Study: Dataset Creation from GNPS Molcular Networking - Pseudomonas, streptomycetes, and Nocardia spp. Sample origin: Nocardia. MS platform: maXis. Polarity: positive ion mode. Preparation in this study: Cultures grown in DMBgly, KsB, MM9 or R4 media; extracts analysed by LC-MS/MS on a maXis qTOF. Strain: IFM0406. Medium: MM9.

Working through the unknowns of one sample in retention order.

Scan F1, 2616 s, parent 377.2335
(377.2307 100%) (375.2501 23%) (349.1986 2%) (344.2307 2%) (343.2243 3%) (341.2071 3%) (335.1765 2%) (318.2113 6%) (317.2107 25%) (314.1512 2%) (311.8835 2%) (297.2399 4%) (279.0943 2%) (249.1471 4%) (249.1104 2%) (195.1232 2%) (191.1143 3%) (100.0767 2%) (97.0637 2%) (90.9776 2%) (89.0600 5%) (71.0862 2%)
Tentative composition C20H34NaO5+.

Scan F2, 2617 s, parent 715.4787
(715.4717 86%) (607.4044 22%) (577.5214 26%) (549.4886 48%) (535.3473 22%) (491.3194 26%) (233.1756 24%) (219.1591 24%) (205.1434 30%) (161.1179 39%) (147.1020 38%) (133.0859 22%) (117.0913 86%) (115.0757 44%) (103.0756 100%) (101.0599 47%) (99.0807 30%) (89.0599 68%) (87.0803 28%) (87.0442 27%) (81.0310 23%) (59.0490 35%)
Small ions: 161.1179 C8H17O3+, 89.0599 C4H9O2+, 87.0442 C4H7O2+, 59.0490 C3H7O+. Commonly read as 89.0599 (polyethylene glycol unit), though other structures fit. No formula scored well. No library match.

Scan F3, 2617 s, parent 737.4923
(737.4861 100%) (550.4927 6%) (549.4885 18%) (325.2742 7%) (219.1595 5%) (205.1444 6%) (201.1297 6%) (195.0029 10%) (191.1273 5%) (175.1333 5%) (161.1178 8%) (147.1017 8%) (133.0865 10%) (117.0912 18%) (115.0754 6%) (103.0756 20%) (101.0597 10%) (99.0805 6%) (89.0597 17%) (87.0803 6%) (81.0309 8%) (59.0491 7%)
Small ions: 133.0865 C6H13O3+, 89.0597 C4H9O2+, 59.0491 C3H7O+. Commonly read as 133.0865 (polyethylene glycol unit), 89.0597 (polyethylene glycol unit), though other structures fit. No formula scored well. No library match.

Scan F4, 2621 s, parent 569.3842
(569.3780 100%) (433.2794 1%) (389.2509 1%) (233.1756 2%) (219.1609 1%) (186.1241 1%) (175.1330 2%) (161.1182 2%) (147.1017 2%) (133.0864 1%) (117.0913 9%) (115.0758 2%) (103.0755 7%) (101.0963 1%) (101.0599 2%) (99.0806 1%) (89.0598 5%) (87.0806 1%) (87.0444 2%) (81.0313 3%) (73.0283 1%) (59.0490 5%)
Small ions: 161.1182 C8H17O3+, 89.0598 C4H9O2+, 87.0444 C4H7O2+, 73.0283 C3H5O2+, 59.0490 C3H7O+. Commonly read as 89.0598 (polyethylene glycol unit), though other structures fit. Tentative formulas, best first: C30H53N2O8+ (94% of fragment height). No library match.

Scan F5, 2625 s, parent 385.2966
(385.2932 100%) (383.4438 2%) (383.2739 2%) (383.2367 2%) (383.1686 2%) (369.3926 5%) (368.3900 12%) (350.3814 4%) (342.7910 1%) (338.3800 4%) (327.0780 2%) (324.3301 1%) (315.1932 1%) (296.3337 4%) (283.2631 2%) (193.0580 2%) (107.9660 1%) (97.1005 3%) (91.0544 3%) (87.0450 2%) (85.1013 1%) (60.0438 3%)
Small ions: 97.1005 C7H13+, 91.0544 C7H7+, 87.0450 C4H7O2+, 85.1013 C6H13+, 60.0438 C2H6NO+. Commonly read as 91.0544 (benzyl or tropylium), though other structures fit. No formula scored well. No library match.

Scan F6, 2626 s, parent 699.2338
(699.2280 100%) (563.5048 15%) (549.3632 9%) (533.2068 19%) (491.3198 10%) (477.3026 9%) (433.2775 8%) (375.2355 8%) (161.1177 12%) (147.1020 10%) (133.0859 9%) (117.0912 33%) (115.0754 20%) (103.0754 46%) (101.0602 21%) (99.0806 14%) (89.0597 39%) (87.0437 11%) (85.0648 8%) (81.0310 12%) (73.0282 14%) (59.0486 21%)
Small ions: 89.0597 C4H9O2+, 87.0437 C4H7O2+, 73.0282 C3H5O2+, 59.0486 C3H7O+. Commonly read as 89.0597 (polyethylene glycol unit), though other structures fit. No formula scored well. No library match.

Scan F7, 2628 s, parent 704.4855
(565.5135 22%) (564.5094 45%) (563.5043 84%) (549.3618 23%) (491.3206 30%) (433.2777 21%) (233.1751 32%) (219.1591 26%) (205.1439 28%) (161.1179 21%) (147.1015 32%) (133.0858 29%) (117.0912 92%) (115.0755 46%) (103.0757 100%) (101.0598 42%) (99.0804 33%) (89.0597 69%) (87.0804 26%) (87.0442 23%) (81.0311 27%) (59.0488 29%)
Small ions: 161.1179 C8H17O3+, 89.0597 C4H9O2+, 87.0442 C4H7O2+, 59.0488 C3H7O+. Commonly read as 89.0597 (polyethylene glycol unit), though other structures fit. No formula scored well. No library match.

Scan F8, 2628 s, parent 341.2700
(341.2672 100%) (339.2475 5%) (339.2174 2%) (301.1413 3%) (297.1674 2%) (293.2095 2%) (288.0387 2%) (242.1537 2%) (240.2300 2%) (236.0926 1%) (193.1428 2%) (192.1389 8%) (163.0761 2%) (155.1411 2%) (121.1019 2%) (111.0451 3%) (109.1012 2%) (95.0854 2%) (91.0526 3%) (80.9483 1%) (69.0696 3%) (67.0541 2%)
Small ions: 121.1019 C9H13+, 111.0451 C6H7O2+, 109.1012 C8H13+, 95.0854 C7H11+, 69.0696 C5H9+, 67.0541 C5H7+. No formula scored well. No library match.

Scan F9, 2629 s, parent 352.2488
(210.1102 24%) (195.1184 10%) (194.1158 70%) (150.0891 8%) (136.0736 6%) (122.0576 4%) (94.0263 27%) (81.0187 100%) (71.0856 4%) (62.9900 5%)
Ion C18H35NNaO4+, likely [M+Na]+ of C18H35NO4; structure open.
Annotated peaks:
  m/z 71.0856 C5H11+
  m/z 81.0187 CH5O4+
  m/z 94.0263 C3H5NNaO+
  m/z 122.0576 C5H9NNaO+
  m/z 136.0736 C6H11NNaO+
  m/z 150.0891 C7H13NNaO+
  m/z 194.1158 C9H17NNaO2+
  m/z 210.1102 C9H17NNaO3+
Chance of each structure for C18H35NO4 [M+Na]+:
  CCCCCCCCC1OOC(CCCCCCCC(N)=O)O1 (in silico) 0.19
  none of these 0.81

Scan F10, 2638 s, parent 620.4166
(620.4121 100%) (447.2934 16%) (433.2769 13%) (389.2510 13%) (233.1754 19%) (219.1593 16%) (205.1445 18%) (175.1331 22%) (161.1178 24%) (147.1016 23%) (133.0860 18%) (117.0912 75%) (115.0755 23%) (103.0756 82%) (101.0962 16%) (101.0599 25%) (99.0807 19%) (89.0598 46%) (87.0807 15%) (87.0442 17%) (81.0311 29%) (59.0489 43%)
Small ions: 161.1178 C8H17O3+, 89.0598 C4H9O2+, 87.0442 C4H7O2+, 59.0489 C3H7O+. Commonly read as 89.0598 (polyethylene glycol unit), though other structures fit. No formula scored well. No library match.

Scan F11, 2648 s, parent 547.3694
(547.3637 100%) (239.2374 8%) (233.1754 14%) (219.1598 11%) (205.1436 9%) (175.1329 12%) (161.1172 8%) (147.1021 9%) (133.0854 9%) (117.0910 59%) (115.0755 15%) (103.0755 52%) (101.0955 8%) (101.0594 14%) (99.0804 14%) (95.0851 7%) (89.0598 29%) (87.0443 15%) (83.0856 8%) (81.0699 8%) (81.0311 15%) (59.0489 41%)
Tentative formulas, best first: C32H51O7+ (95% of fragment height). If C32H51O7+: fragments: 239.2374 C16H31O+, 233.1754 C12H25O4+, 219.1598 C11H23O4+, 205.1436 C10H21O4+, 175.1329 C9H19O3+, 161.1172 C8H17O3+, 147.1021 C7H15O3+, 117.0910 C6H13O2+, 115.0755 C6H11O2+, 103.0755 C5H11O2+, 101.0955 C6H13O+, 101.0594 C5H9O2+, 99.0804 C6H11O+, 95.0851 C7H11+, 87.0443 C4H7O2+, 83.0856 C6H11+, 81.0699 C6H9+, 59.0489 C3H7O+. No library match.

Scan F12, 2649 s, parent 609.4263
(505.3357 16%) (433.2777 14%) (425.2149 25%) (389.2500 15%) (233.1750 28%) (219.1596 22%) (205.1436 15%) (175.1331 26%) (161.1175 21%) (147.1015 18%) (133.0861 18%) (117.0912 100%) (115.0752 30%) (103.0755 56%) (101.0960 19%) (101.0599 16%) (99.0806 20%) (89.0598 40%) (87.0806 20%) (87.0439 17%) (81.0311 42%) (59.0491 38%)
Small ions: 89.0598 C4H9O2+, 87.0439 C4H7O2+, 59.0491 C3H7O+. Commonly read as 89.0598 (polyethylene glycol unit), though other structures fit. No formula scored well. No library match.

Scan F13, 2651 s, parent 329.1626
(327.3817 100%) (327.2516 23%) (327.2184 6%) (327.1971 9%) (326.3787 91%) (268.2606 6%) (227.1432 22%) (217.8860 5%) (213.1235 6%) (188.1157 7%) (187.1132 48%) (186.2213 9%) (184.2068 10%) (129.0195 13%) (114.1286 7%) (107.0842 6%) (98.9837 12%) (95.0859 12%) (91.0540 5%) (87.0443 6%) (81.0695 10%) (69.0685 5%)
Small ions: 129.0195 C5H5O4+, 114.1286 C7H16N+, 95.0859 C7H11+, 91.0540 C7H7+, 87.0443 C4H7O2+, 81.0695 C6H9+. No formula scored well. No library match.

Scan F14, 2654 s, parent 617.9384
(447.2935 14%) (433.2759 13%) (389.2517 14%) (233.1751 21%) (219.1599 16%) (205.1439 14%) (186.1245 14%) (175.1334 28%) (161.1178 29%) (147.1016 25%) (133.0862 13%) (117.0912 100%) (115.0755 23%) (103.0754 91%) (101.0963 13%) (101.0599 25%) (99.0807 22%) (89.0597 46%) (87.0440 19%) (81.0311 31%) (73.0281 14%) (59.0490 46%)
Small ions: 161.1178 C8H17O3+, 89.0597 C4H9O2+, 87.0440 C4H7O2+, 73.0281 C3H5O2+, 59.0490 C3H7O+. Commonly read as 89.0597 (polyethylene glycol unit), though other structures fit. No formula scored well. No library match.

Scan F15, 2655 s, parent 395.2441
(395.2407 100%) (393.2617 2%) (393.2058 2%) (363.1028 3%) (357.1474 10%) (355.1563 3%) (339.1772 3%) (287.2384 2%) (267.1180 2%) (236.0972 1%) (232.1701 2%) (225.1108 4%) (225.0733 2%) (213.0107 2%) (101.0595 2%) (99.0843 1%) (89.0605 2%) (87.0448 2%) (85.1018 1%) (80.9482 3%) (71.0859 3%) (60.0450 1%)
Tentative composition C20H36NaO6+.

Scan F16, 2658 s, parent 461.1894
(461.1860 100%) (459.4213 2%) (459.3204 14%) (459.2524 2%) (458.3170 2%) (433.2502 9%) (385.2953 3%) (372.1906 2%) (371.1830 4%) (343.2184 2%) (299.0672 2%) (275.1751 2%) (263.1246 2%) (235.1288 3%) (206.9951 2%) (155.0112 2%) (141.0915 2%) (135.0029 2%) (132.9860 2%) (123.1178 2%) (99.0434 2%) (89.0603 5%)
Small ions: 123.1178 C9H15+, 89.0603 C4H9O2+. Commonly read as 89.0603 (polyethylene glycol unit), though other structures fit. No formula scored well. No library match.

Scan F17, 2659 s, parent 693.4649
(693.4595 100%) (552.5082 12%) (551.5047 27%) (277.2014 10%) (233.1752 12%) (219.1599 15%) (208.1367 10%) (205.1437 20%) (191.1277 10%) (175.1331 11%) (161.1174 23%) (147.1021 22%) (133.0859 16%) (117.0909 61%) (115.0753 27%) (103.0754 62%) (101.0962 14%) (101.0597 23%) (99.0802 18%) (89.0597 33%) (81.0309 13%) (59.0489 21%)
Small ions: 89.0597 C4H9O2+, 59.0489 C3H7O+. Commonly read as 89.0597 (polyethylene glycol unit), though other structures fit. No formula scored well. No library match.

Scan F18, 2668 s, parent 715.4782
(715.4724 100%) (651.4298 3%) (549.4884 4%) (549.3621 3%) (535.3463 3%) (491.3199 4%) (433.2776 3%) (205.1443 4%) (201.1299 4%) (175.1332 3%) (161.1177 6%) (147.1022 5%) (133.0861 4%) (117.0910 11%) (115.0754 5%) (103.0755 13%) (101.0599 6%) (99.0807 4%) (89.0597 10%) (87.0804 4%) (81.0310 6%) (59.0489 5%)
Small ions: 147.1022 C7H15O3+, 89.0597 C4H9O2+, 59.0489 C3H7O+. Commonly read as 89.0597 (polyethylene glycol unit), though other structures fit. No formula scored well. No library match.

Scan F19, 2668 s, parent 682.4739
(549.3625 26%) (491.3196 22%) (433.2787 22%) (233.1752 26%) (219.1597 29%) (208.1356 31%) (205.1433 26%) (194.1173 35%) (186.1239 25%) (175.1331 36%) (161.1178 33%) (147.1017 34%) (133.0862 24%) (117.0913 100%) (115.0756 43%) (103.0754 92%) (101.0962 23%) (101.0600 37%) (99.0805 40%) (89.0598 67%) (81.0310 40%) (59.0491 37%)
Small ions: 89.0598 C4H9O2+, 59.0491 C3H7O+. Commonly read as 89.0598 (polyethylene glycol unit), though other structures fit. No formula scored well. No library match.

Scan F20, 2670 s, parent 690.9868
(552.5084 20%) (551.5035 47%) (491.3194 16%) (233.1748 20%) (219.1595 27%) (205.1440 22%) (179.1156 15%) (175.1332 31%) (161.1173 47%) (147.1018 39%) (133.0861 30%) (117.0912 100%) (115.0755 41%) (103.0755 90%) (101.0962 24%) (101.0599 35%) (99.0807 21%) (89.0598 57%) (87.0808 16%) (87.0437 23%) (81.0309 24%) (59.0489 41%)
Small ions: 89.0598 C4H9O2+, 87.0437 C4H7O2+, 59.0489 C3H7O+. Commonly read as 89.0598 (polyethylene glycol unit), though other structures fit. No formula scored well. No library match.

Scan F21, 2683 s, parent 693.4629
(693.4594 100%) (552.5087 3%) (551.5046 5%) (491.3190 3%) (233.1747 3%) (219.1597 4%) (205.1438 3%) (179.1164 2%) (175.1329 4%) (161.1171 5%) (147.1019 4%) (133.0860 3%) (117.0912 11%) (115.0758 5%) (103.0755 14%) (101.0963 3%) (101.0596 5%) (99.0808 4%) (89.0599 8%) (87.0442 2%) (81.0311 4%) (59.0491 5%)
Small ions: 89.0599 C4H9O2+, 87.0442 C4H7O2+, 59.0491 C3H7O+. Commonly read as 89.0599 (polyethylene glycol unit), though other structures fit. No formula scored well. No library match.

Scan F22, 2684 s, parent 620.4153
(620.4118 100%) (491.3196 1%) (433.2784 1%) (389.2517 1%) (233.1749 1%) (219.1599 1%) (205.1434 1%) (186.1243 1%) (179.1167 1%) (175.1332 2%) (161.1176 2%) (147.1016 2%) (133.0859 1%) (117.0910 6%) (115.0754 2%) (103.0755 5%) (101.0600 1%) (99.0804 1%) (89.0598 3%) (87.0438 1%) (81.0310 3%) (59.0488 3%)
Small ions: 89.0598 C4H9O2+, 87.0438 C4H7O2+, 59.0488 C3H7O+. Commonly read as 89.0598 (polyethylene glycol unit), though other structures fit. No formula scored well. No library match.
